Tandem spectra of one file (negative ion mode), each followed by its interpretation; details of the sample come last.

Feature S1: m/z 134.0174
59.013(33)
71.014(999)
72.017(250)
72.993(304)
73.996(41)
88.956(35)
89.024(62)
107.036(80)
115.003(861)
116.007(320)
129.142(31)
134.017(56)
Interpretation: Likely Malic acid, O=C(O)CC(O)C(=O)O (C4H6O5, [M-H]-). What was isolated is the M+1 isotope of that ion. tR 6.2 min. Collision energy 35.

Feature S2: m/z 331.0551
59.013(227) = C2H3O2-
78.959(420) = O3P-
84.024(193)
96.960(428)
96.969(350) = H2O4P-
102.055(370) = C4H8NO2-
104.035(201) = C3H6NO3-
113.142(229)
128.035(986) = C5H6NO3-
146.046(999) = C5H8NO4-
183.976(260)
241.744(229)
Interpretation: Tentative composition C8H16N2O10P-. This ion alone may not settle the call. tR 6.2 min. Collision energy 35.

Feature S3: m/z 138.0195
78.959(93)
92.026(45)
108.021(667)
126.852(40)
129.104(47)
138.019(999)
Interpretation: Ion C6H4NO3-, likely [M-H]- of C6H5NO3; structure open. tR 6.2 min. Collision energy 35.

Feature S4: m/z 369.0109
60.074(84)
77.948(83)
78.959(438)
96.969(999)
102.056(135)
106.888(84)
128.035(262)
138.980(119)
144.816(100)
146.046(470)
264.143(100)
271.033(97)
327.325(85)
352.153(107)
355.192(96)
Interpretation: No formula scored well. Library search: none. tR 6.2 min. Collision energy 35.

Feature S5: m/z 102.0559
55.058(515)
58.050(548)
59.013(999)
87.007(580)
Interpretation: The ion is C4H8NO2-. Possibly formed in the source. Much of the strong signal is not assigned to this ion. tR 6.2 min. Collision energy 35.

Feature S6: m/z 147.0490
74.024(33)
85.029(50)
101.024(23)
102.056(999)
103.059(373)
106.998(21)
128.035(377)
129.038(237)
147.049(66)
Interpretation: Ion C5H8NO4-, likely [M-H]- of C5H9NO4; structure open. What was isolated is the M+1 isotope of that ion. tR 6.2 min. Collision energy 35.

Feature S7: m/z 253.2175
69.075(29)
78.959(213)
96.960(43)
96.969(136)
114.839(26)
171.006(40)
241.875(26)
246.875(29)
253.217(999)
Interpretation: The ion is C16H29O2-. tR 6.2 min. Collision energy 35.

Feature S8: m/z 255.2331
52.000(17)
59.014(231) = C2H3O2-
78.959(85)
96.969(17)
156.991(15)
171.006(36)
204.028(16)
204.860(14)
222.270(14)
255.233(999) = C16H31O2- (precursor)
Interpretation: The ion is C16H31O2-. This scan alone may not settle the call. tR 6.2 min. Collision energy 35.

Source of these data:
Sample origin: Vibrio cholerae
MS platform: Thermo Fusion Orbitrap
Sample: material: bacterial cells; method: hilic neg; strain: N16961 background; factor: mutanat; sample source: Bacterial origin
Title: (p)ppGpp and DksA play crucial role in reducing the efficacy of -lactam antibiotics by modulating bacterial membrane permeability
